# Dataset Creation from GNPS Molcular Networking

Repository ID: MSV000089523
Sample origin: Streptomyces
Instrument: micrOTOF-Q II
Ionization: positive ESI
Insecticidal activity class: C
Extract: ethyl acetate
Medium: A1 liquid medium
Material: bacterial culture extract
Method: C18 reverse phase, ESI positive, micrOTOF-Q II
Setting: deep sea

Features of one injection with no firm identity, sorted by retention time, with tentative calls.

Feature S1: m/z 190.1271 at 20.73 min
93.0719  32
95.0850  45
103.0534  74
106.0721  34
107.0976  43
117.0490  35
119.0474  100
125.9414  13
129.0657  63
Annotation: Formula: undetermined. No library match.

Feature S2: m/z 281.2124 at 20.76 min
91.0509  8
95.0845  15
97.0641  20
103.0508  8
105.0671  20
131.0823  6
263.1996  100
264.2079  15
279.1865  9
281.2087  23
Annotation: Tentative composition C17H29O3+.
Possible structures for C17H28O3 [M+H]+ (probability): 7% Scopranone A, CC=C(CC)C1=C(CC(CC)CC)C(=O)C(O)(CC)O1 | 93% other
Peaks: 95.0845: C7H11+ | 97.0641: C6H9O+ | 263.1996: C17H27O2+ (H2O lost) | 264.2079: C17H28O2+• | 281.2087: C17H29O3+ precursor

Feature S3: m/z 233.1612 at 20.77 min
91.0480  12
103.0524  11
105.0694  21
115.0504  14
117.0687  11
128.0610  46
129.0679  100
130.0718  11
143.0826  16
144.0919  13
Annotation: Formula: undetermined. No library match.

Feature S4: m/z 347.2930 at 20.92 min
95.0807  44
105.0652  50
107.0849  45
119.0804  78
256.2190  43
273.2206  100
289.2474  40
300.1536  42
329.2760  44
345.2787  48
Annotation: By mass alone: 119.0804 C4H11N2O2+, 107.0849 C8H11+. Formula: undetermined. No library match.

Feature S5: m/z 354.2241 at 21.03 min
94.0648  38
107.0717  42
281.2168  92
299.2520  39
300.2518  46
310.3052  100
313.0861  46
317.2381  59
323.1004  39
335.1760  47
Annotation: By mass alone: 94.0648 C6H8N+. Formula: undetermined. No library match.

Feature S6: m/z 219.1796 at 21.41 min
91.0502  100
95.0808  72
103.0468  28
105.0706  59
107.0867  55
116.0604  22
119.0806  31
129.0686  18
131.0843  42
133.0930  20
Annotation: By mass alone: 119.0806 C4H11N2O2+. Formula: undetermined. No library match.

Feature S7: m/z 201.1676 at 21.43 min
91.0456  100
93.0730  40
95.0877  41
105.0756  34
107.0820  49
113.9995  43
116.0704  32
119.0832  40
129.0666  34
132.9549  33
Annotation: Formula: undetermined. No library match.

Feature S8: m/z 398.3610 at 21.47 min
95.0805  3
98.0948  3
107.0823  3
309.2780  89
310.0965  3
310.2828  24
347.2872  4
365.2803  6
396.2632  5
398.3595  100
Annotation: Tentative formulas, best first: C24H48NO3+ (40% of fragment height). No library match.
